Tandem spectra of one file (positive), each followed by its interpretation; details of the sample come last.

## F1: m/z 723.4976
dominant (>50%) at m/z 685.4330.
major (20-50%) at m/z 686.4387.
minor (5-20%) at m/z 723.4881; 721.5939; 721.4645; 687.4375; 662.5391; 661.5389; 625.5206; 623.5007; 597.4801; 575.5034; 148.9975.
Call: Tentative composition C39H73NaO8P+. This scan alone may not settle the call. Much of the strong signal is not assigned to this ion. It comes off at 732 s.

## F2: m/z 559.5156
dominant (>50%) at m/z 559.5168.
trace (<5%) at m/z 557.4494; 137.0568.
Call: Composition C34H68N2NaO2+; not identified further. Another ion of the same compound would help confirm this. It comes off at 608 s.

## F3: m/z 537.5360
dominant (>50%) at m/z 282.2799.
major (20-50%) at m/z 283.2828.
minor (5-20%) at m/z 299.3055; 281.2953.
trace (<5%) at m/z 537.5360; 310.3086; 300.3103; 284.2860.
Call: Tentatively N-[2-(hexadecanoylamino)ethyl]hexadecanamide, CCCCCCCCCCCCCCCC(=O)NCCNC(=O)CCCCCCCCCCCCCCC or a related isomer (C34H68N2O2, [M+H]+). Class: Fatty Acyls. Estimated probability 0.68. It comes off at 611 s.
Fragment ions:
  537.5360 C34H69N2O2+ (precursor)
  299.3055 C18H39N2O+
  282.2799 C18H36NO+
  281.2953 C18H37N2+
Candidates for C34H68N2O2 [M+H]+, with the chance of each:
  0.68 N-[2-(hexadecanoylamino)ethyl]hexadecanamide, CCCCCCCCCCCCCCCC(=O)NCCNC(=O)CCCCCCCCCCCCCCC
  0.32 not listed

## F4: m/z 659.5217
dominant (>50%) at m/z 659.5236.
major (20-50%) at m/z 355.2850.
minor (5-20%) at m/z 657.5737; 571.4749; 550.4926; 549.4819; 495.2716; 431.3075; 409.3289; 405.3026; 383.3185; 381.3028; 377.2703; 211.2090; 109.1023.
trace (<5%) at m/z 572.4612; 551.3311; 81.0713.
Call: Composition C39H72NaO6+; not identified further. This scan alone may not settle the call. It comes off at 623 s.

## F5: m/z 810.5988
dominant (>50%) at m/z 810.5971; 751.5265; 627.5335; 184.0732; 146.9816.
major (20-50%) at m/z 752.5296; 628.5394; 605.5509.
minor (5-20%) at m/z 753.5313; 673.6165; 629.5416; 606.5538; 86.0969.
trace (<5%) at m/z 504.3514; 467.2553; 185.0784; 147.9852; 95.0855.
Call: Tentative composition C46H85NO8P+. Class: Glycerophospholipids. This scan alone may not settle the call. Estimated probability 0.87. It comes off at 593 s.
Fragment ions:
  810.5971 C46H85NO8P+ (precursor)
  751.5265 C43H76O8P+ loss of C3H9N
  627.5335 C41H71O4+
  605.5509 C39H73O4+
  467.2553 C25H40O6P+
  184.0732 C5H15NO4P+
  86.0969 C5H12N+

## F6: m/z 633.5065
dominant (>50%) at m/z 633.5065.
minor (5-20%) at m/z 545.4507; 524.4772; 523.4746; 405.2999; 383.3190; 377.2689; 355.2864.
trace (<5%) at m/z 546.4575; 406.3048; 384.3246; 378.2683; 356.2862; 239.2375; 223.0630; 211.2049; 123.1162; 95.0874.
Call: Composition C37H70NaO6+; not identified further. This scan alone may not settle the call. It comes off at 610 s.

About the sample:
MS platform: maXis
Run details: a blank or control run
Material: food
Method: C18 RP-UPLC, Bruker maXis Impact QTOF
Extract: ethanol
Study: ONR - Human Diet - QTOF
Accession: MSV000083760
